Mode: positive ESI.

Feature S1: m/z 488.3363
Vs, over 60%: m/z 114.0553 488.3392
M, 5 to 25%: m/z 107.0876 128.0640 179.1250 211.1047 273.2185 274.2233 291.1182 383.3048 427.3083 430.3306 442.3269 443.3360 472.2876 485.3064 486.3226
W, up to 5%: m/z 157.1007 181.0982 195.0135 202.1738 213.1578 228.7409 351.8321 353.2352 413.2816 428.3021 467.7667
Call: Small ions: 157.1007 C12H13+, 114.0553 C5H8NO2+. Formula: undetermined. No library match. Retention 4.4 min.

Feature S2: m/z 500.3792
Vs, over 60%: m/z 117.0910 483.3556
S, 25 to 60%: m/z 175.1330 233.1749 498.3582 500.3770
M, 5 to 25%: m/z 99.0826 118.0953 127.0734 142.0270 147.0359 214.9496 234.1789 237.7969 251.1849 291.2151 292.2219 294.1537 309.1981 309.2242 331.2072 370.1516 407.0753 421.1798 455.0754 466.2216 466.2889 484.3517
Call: Tentative composition C24H54NO9+. A better scan would help confirm this. Retention 4.4 min.

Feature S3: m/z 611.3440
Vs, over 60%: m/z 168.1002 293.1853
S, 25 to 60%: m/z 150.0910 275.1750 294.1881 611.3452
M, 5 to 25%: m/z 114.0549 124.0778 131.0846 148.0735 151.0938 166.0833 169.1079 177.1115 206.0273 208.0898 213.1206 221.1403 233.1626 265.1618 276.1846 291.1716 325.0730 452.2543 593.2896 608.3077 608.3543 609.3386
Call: Likely formula C33H46N4O7 ([M+H]+, ion C33H47N4O7+). Retention 4.2 min.

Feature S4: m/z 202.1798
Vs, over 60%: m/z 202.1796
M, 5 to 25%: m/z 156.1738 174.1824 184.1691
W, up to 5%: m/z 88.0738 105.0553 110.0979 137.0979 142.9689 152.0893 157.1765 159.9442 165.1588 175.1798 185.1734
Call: Precursor loses H2O to 184.1691, CH2O2 to 156.1738. Composition C11H24NO2+; not identified further. A better scan would help confirm this. Retention 4.4 min.

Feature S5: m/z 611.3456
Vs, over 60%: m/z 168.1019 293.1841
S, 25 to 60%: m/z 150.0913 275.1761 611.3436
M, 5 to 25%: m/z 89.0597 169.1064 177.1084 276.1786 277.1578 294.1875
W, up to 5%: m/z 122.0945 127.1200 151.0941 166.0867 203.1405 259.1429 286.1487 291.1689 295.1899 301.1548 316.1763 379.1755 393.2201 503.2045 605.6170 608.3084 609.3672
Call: Likely formula C33H46N4O7 ([M+H]+, ion C33H47N4O7+). Retention 4.3 min.

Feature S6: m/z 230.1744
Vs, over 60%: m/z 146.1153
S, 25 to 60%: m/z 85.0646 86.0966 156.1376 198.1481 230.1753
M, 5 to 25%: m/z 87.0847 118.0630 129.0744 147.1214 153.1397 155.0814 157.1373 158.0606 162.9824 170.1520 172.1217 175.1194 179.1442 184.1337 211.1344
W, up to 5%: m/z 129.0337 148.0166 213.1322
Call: Precursor loses CH4O to 198.1481, C2H4O2 to 170.1520. Tentative composition C12H24NO3+. A better scan would help confirm this. Retention 4.2 min.

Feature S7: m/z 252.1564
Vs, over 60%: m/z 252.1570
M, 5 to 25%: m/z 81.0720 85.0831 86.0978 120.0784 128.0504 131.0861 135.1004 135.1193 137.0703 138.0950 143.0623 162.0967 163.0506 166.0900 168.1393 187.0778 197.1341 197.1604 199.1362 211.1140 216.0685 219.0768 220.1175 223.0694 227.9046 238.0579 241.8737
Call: Composition C12H23NNaO3+; not identified further. This ion alone may not settle the call. Retention 4.2 min.

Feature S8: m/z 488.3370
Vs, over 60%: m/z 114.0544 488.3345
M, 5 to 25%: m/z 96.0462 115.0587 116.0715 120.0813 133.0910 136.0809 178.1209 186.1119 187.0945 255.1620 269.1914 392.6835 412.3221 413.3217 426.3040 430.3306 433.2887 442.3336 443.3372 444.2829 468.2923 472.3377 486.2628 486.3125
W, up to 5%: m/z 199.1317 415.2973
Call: Composition C29H46NO5+; not identified further. Retention 4.4 min.

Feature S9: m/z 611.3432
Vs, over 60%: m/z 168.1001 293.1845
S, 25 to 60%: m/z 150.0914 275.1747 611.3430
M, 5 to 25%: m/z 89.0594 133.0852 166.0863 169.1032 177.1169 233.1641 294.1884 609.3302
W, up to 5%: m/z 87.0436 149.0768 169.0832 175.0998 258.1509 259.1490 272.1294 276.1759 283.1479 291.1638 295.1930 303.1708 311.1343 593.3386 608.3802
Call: Fragment formulas: 311.1343 C13H19N4O5+, 293.1845 C16H25N2O3+, 275.1747 C16H23N2O2+, 233.1641 C14H21N2O+, 166.0863 C9H12NO2+, 150.0914 C9H12NO+. Likely formula C33H46N4O7 ([M+H]+, ion C33H47N4O7+). Class: Tetrapyrroles and derivatives. Retention 4.2 min.

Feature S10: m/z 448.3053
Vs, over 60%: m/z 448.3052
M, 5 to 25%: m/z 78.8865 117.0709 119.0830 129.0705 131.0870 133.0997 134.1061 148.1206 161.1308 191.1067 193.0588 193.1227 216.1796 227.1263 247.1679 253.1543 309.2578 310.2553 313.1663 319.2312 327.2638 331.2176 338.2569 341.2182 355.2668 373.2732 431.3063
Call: Precursor loses C2H5NO2 to 373.2732. Composition C26H42NO5+; not identified further. Retention 4.3 min.

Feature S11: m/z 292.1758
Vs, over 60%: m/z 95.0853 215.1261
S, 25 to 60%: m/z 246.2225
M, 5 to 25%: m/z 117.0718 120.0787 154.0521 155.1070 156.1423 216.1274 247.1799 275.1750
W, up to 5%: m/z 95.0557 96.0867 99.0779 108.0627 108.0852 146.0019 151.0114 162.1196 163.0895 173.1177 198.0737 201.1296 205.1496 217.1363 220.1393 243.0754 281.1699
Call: Tentative composition C13H26NO6+. Retention 4.3 min.
Ranked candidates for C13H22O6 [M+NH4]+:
0.10 4,7-diacetyloxyheptyl acetate, CC(=O)OCCCC(CCCOC(C)=O)OC(C)=O
0.90 none of these

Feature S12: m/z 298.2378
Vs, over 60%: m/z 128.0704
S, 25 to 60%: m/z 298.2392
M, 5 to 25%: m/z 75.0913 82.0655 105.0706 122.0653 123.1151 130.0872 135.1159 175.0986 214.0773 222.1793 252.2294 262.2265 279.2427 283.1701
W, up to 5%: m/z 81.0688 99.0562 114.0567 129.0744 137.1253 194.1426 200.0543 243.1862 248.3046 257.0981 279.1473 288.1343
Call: Formula candidates: C17H32NO3+ (score 0.59, explains 28%). If right, neutral C17H31NO3, [M+H]+. Under C17H32NO3+: fragment formulas: 135.1159 C10H15+, 128.0704 C6H10NO2+, 82.0655 C5H8N+, 81.0688 C6H9+. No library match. Retention 4.4 min.

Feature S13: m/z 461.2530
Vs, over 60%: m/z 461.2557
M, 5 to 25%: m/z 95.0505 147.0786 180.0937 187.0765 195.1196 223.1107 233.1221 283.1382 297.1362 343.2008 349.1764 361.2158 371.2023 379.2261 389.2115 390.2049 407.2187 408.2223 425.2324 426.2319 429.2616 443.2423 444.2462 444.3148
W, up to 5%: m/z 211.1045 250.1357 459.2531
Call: Precursor loses H2O to 443.2423, 2 H2O to 425.2324. Formula: undetermined. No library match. Retention 4.2 min.

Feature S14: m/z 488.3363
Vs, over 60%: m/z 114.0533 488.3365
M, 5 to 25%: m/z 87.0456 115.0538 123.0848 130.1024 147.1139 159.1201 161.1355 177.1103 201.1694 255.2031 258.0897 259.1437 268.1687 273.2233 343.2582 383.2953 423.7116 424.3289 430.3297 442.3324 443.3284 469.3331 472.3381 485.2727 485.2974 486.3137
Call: Main product ions: 442.3324 C28H44NO3+, 430.3297 C27H44NO3+, 383.2953 C26H39O2+, 268.1687 C18H22NO+. Tentative composition C29H46NO5+. Retention 4.3 min.

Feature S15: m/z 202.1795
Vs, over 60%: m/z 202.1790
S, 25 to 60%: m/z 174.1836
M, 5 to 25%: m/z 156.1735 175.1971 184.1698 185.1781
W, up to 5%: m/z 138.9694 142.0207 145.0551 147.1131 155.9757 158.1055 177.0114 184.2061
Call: Precursor loses H2O to 184.1698, CO to 174.1836, CH2O2 to 156.1735. Composition C11H24NO2+; not identified further. A better scan would help confirm this. Retention 4.4 min.

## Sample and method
Organism or sample type: Homo sapiens
Instrument: maXis
Study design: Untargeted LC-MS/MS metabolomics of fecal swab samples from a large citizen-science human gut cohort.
Clinical group: unhealthy (not otherwise specified)
Material: feces
Extract: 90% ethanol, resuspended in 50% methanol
Project: AmericanGut3K dataset
